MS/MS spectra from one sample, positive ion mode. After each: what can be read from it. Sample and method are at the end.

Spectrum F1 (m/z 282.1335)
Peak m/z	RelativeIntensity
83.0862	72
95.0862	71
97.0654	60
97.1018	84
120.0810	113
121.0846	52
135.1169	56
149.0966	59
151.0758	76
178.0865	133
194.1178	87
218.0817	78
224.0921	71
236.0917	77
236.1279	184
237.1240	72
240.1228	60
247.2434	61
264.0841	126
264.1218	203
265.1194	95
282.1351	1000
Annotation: Likely formula C14H19NO5 ([M+H]+, ion C14H20NO5+). Retention time: 98 s.
Fragment ions: 83.0862 = C6H11+ loss of C8H9NO5; 95.0862 = C7H11+ loss of C7H9NO5; 97.0654 = C6H9O+ loss of C8H11NO4; 97.1018 = C7H13+ loss of C7H7NO5; 120.0810 = C8H10N+ loss of C6H10O5; 135.1169 = C10H15+ loss of C4H5NO5; 149.0966 = C10H13O+ loss of C4H7NO4; 151.0758 = C9H11O2+ loss of C5H9NO3; 178.0865 = C10H12NO2+ loss of C4H8O3; 194.1178 = C11H16NO2+ loss of C3H4O3; 218.0817 = C12H12NO3+ loss of C2H8O2; 224.0921 = C11H14NO4+ loss of C3H6O; 236.0917 = C12H14NO4+ loss of C2H6O; 236.1279 = C13H18NO3+ loss of CH2O2; 240.1228 = C12H18NO4+ loss of C2H2O; 282.1351 = C14H20NO5+ precursor

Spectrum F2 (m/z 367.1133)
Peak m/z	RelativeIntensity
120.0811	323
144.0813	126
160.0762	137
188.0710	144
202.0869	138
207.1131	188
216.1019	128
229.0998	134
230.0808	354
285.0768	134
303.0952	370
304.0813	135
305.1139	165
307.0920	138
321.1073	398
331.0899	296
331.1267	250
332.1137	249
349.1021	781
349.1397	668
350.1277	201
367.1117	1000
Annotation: Mass differences fit C2H4O2 to 307.0920. Fragments with one fitting formula: 144.0813 C10H10N+, 120.0811 C8H10N+. Retention time: 75 s.

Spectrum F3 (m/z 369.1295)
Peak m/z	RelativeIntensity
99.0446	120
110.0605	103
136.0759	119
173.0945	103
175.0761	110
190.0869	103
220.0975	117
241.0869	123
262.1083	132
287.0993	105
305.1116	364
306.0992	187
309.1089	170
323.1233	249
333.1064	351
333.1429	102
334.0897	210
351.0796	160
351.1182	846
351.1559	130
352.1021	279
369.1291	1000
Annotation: Tentative composition C16H21N2O8+. This ion alone may not settle the call. Retention time: 69 s.

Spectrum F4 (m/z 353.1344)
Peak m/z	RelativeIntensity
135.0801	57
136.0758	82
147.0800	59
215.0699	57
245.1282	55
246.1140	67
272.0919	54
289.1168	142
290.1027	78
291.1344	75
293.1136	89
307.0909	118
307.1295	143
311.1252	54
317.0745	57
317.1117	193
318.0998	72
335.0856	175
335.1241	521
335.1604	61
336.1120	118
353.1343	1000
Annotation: Tentative composition C16H21N2O7+. Retention time: 68 s.
Fragment ions: 135.0801 = C9H11O+; 136.0758 = C8H10NO+; 147.0800 = C10H11O+; 215.0699 = C13H11O3+ loss of C3H10N2O4; 245.1282 = C14H17N2O2+ loss of C2H4O5; 246.1140 = C14H16NO3+ loss of C2H5NO4; 272.0919 = C15H14NO4+ loss of CH7NO3; 289.1168 = C12H19NO7+•; 290.1027 = C15H16NO5+ loss of CH5NO2; 291.1344 = C15H19N2O4+ loss of CH2O3; 293.1136 = C14H17N2O5+ loss of C2H4O2; 307.1295 = C15H19N2O5+ loss of CH2O2; 311.1252 = C14H19N2O6+ loss of C2H2O; 335.1241 = C16H19N2O6+ loss of H2O; 353.1343 = C16H21N2O7+ precursor

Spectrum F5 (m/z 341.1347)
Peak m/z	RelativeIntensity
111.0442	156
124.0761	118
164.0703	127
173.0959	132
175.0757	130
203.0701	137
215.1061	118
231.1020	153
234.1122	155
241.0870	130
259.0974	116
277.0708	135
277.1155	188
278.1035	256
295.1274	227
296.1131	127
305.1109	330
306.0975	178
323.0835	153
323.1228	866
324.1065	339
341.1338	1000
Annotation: Ion formula C15H21N2O7+; adduct and structure open. Retention time: 98 s.
Fragment ions: 111.0442 = C6H7O2+; 124.0761 = C7H10NO+; 164.0703 = C9H10NO2+ loss of C6H11NO5; 173.0959 = C12H13O+ loss of C3H8N2O6; 175.0757 = C11H11O2+ loss of C4H10N2O5; 203.0701 = C12H11O3+ loss of C3H10N2O4; 231.1020 = C14H15O3+ loss of CH6N2O4; 234.1122 = C13H16NO3+ loss of C2H5NO4; 277.0708 = C14H13O6+ loss of CH8N2O; 278.1035 = C14H16NO5+ loss of CH5NO2; 296.1131 = C14H18NO6+ loss of CH3NO; 306.0975 = C15H16NO6+ loss of H2O + NH3; 341.1338 = C15H21N2O7+ precursor

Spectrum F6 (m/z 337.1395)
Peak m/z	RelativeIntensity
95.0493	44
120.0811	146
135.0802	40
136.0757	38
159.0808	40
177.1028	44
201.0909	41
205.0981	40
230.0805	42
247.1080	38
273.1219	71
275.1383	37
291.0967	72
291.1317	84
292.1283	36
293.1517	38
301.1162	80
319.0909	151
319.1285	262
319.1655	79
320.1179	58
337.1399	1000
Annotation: Tentative composition C16H21N2O6+. This scan alone may not settle the call. Retention time: 90 s.

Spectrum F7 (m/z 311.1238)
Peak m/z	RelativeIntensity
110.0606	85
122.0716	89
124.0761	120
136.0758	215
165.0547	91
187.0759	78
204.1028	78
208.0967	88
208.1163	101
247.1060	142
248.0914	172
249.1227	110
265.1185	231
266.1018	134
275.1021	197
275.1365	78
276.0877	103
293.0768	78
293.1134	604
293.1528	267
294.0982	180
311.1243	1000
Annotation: Likely formula C14H18N2O6 ([M+H]+, ion C14H19N2O6+). Retention time: 104 s.
Fragment ions: 110.0606 = C6H8NO+; 124.0761 = C7H10NO+ loss of C7H9NO5; 136.0758 = C8H10NO+ loss of C6H9NO5; 165.0547 = C9H9O3+ loss of C5H10N2O3; 187.0759 = C12H11O2+ loss of C2H8N2O4; 204.1028 = C12H14NO2+ loss of C2H5NO4; 208.0967 = C11H14NO3+ loss of C3H5NO3; 248.0914 = C13H14NO4+ loss of CH5NO2; 265.1185 = C13H17N2O4+ loss of CH2O2; 276.0877 = C14H14NO5+ loss of H2O + NH3; 293.1134 = C14H17N2O5+ loss of H2O; 294.0982 = C14H16NO6+ loss of NH3; 311.1243 = C14H19N2O6+ precursor

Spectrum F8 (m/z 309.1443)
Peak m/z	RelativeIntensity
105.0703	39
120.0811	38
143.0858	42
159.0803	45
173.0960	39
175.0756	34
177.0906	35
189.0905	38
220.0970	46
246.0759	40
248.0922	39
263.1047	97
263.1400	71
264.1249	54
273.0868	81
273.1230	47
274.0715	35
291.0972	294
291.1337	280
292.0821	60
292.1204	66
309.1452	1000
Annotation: Ion formula C15H21N2O5+; adduct and structure open. Retention time: 106 s.
Fragment ions: 105.0703 = C8H9+; 120.0811 = C8H10N+ loss of C7H11NO5; 143.0858 = C11H11+ loss of C4H10N2O5; 159.0803 = C11H11O+ loss of C4H10N2O4; 173.0960 = C12H13O+ loss of C3H8N2O4; 175.0756 = C11H11O2+ loss of C4H10N2O3; 177.0906 = C11H13O2+ loss of C4H8N2O3; 189.0905 = C12H13O2+ loss of C3H8N2O3; 220.0970 = C12H14NO3+ loss of C3H7NO2; 246.0759 = C13H12NO4+ loss of C2H9NO; 248.0922 = C13H14NO4+ loss of C2H7NO; 263.1400 = C14H19N2O3+ loss of CH2O2; 291.1337 = C15H19N2O4+ loss of H2O; 309.1452 = C15H21N2O5+ precursor

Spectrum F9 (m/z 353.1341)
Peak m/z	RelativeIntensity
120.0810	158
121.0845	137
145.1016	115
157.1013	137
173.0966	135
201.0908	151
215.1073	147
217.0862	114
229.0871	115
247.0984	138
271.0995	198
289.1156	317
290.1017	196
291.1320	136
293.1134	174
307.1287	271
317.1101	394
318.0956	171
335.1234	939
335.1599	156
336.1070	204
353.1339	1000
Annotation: Tentative composition C16H21N2O7+. Retention time: 138 s.

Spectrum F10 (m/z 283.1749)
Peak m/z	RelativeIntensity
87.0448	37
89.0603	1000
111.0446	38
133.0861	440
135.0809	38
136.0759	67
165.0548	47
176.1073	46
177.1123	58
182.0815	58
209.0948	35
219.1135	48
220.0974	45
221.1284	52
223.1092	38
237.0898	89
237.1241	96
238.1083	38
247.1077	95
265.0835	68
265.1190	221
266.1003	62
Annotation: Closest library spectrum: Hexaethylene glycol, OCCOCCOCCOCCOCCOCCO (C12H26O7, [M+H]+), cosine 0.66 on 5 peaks; too weak to name it. Candidate ion formulas, none certain: C12H27O7+ (37% of fragment height). Fragments with one fitting formula: 136.0759 C8H10NO+, 133.0861 C6H13O3+, 89.0603 C4H9O2+. Retention time: 66 s.

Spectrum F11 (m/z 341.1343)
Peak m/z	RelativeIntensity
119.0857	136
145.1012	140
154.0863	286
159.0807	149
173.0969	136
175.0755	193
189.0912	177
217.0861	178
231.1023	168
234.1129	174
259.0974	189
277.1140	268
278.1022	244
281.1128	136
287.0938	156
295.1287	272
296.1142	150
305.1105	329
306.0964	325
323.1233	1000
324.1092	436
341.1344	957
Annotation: Ion formula C15H21N2O7+; adduct and structure open. Retention time: 120 s.
Fragment ions: 119.0857 = C9H11+; 145.1012 = C11H13+ loss of C4H8N2O7; 154.0863 = C8H12NO2+ loss of C7H9NO5; 159.0807 = C11H11O+ loss of C4H10N2O6; 173.0969 = C12H13O+ loss of C3H8N2O6; 175.0755 = C11H11O2+ loss of C4H10N2O5; 189.0912 = C12H13O2+ loss of C3H8N2O5; 217.0861 = C13H13O3+ loss of C2H8N2O4; 231.1023 = C14H15O3+ loss of CH6N2O4; 234.1129 = C13H16NO3+ loss of C2H5NO4; 278.1022 = C14H16NO5+ loss of CH5NO2; 295.1287 = C14H19N2O5+ loss of CH2O2; 296.1142 = C14H18NO6+ loss of CH3NO; 324.1092 = C15H18NO7+ loss of NH3; 341.1344 = C15H21N2O7+ precursor

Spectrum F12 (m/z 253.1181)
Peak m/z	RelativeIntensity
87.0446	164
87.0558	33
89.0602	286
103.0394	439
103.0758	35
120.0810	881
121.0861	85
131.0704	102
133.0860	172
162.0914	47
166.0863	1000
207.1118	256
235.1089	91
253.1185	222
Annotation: Likely Ser-phe, NC(CO)C(=O)NC(Cc1ccccc1)C(=O)O or a close isomer (C12H16N2O4, [M+H]+). Class: Carboxylic acids and derivatives. Retention time: 139 s.
Structure candidates for C12H16N2O4 [M+H]+, most likely first: Ser-phe, NC(CO)C(=O)NC(Cc1ccccc1)C(=O)O (0.87); none of these (0.13)
Fragment ions: 87.0446 = C4H7O2+ loss of C8H10N2O2; 89.0602 = C4H9O2+ loss of C8H8N2O2; 103.0394 = C4H7O3+ loss of C8H10N2O; 120.0810 = C8H10N+ loss of C4H7NO4; 131.0704 = C6H11O3+ loss of C6H6N2O; 133.0860 = C6H13O3+ loss of C6H4N2O; 162.0914 = C10H12NO+ loss of C2H5NO3; 166.0863 = C9H12NO2+ loss of C3H5NO2; 235.1089 = C12H15N2O3+ loss of H2O; 253.1185 = C12H17N2O4+ precursor

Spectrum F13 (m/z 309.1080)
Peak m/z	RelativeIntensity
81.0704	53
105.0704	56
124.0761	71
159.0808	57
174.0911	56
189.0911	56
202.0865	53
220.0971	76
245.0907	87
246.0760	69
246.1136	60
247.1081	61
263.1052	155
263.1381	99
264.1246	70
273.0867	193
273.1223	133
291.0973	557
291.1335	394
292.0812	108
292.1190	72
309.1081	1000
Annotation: Likely formula C14H16N2O6 ([M+H]+, ion C14H17N2O6+). Retention time: 87 s.

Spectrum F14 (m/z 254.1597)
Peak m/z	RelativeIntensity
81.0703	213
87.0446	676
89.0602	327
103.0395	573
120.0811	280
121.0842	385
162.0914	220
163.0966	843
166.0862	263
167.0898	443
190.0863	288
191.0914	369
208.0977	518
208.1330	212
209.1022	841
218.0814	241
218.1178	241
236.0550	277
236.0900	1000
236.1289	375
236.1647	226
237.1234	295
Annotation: Ion formula C10H24NO6+; adduct and structure open. Retention time: 102 s.

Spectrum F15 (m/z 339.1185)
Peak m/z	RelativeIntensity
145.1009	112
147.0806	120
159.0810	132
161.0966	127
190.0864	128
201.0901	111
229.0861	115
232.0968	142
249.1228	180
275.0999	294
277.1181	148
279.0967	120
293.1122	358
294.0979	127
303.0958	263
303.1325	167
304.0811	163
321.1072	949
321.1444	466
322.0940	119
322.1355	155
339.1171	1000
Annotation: Mass differences fit NH3 to 322.0940, CH3NO to 294.0979. Fragments with one fitting formula: 147.0806 C10H11O+. Retention time: 108 s.

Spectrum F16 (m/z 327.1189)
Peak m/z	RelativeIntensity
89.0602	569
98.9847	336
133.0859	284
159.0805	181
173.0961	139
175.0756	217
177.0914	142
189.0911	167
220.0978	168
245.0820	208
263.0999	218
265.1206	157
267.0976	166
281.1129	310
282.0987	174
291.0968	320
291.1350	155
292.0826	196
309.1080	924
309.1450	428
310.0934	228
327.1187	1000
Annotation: Likely formula C14H18N2O7 ([M+H]+, ion C14H19N2O7+). Retention time: 86 s.
Fragment ions: 89.0602 = C4H9O2+; 133.0859 = C6H13O3+ loss of C8H6N2O4; 159.0805 = C11H11O+ loss of C3H8N2O6; 173.0961 = C12H13O+ loss of C2H6N2O6; 175.0756 = C11H11O2+ loss of C3H8N2O5; 177.0914 = C11H13O2+ loss of C3H6N2O5; 189.0911 = C12H13O2+ loss of C2H6N2O5; 220.0978 = C12H14NO3+ loss of C2H5NO4; 267.0976 = C12H15N2O5+ loss of C2H4O2; 282.0987 = C13H16NO6+ loss of CH3NO; 292.0826 = C14H14NO6+ loss of H2O + NH3; 309.1080 = C14H17N2O6+ loss of H2O; 310.0934 = C14H16NO7+ loss of NH3; 327.1187 = C14H19N2O7+ precursor

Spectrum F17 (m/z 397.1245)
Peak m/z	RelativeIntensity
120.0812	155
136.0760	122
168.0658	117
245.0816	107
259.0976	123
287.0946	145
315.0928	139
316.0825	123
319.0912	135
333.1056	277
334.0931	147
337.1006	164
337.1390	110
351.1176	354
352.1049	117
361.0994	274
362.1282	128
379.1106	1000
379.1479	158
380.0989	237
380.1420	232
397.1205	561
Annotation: Mass differences fit NH3 to 380.0989, CH3NO to 352.1049. Fragments with one fitting formula: 168.0658 C8H10NO3+, 136.0760 C8H10NO+, 120.0812 C8H10N+. Retention time: 67 s.

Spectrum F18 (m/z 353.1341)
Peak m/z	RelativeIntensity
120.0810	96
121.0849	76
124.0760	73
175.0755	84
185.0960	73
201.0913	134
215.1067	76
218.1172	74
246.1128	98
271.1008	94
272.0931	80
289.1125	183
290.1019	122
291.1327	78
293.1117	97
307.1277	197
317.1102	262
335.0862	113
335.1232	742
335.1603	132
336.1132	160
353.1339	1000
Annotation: Tentative composition C16H21N2O7+. Retention time: 114 s.

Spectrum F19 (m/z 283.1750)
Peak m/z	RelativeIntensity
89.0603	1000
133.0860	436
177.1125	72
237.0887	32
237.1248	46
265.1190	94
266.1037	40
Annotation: Likely Hexaethylene glycol, OCCOCCOCCOCCOCCOCCO (C12H26O7, [M+H]+). Class: Organooxygen compounds. Retention time: 118 s.
Structure candidates for C12H26O7 [M+H]+, most likely first: Hexaethylene glycol, OCCOCCOCCOCCOCCOCCO (0.82); none of these (0.18)
Fragment ions: 89.0603 = C4H9O2+ loss of C8H18O5; 133.0860 = C6H13O3+ loss of C6H14O4; 177.1125 = C8H17O4+ loss of C4H10O3

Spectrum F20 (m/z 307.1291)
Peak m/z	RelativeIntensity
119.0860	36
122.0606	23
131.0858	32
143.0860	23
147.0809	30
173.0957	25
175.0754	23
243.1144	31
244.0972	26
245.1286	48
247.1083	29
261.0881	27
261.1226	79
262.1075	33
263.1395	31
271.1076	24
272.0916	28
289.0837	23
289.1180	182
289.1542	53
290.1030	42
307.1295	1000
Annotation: Ion formula C15H19N2O5+; adduct and structure open. Retention time: 95 s.
Fragment ions: 119.0860 = C9H11+ loss of C6H8N2O5; 122.0606 = C7H8NO+ loss of C8H11NO4; 131.0858 = C10H11+ loss of C5H8N2O5; 143.0860 = C11H11+ loss of C4H8N2O5; 147.0809 = C10H11O+ loss of C5H8N2O4; 173.0957 = C12H13O+ loss of C3H6N2O4; 175.0754 = C11H11O2+ loss of C4H8N2O3; 243.1144 = C14H15N2O2+ loss of CH2O2 + H2O; 244.0972 = C14H14NO3+ loss of CH5NO2; 245.1286 = C14H17N2O2+ loss of CH2O3; 247.1083 = C13H15N2O3+ loss of C2H4O2; 261.0881 = C13H13N2O4+ loss of C2H6O; 262.1075 = C14H16NO4+ loss of CH3NO; 263.1395 = C14H19N2O3+ loss of CO2; 271.1076 = C15H15N2O3+ loss of 2 H2O; 272.0916 = C15H14NO4+ loss of H2O + NH3; 290.1030 = C15H16NO5+ loss of NH3; 307.1295 = C15H19N2O5+ precursor

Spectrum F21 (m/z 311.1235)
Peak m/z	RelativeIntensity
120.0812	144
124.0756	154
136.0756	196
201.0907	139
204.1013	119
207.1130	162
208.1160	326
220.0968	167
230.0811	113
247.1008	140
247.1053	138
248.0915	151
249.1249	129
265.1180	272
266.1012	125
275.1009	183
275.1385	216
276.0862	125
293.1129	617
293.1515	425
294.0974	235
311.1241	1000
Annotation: Ion formula C14H19N2O6+; adduct and structure open. Retention time: 126 s.
Fragment ions: 120.0812 = C8H10N+ loss of C6H9NO6; 124.0756 = C7H10NO+ loss of C7H9NO5; 136.0756 = C8H10NO+ loss of C6H9NO5; 201.0907 = C13H13O2+ loss of CH6N2O4; 207.1130 = C11H15N2O2+ loss of C3H4O4; 220.0968 = C12H14NO3+ loss of C2H5NO3; 230.0811 = C13H12NO3+ loss of CH7NO3; 248.0915 = C13H14NO4+ loss of CH5NO2; 249.1249 = C13H17N2O3+ loss of CH2O3; 265.1180 = C13H17N2O4+ loss of CH2O2; 294.0974 = C14H16NO6+ loss of NH3; 311.1241 = C14H19N2O6+ precursor

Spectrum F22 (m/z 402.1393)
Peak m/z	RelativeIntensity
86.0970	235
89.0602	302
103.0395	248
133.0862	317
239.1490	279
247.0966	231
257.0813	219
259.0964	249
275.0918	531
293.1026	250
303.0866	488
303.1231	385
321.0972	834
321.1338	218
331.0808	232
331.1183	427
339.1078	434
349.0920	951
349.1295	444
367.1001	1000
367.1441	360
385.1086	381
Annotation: Likely metal adduct ion. Retention time: 139 s.

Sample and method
Source given for the study: environmental samples
Acquired on: Q Exactive
Preparation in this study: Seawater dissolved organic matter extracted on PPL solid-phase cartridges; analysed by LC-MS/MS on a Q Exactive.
Sample: setting: coastal survey (MBHUI); extract: PPL solid phase extraction; material: seawater dissolved organic matter (PPL extract)
Study: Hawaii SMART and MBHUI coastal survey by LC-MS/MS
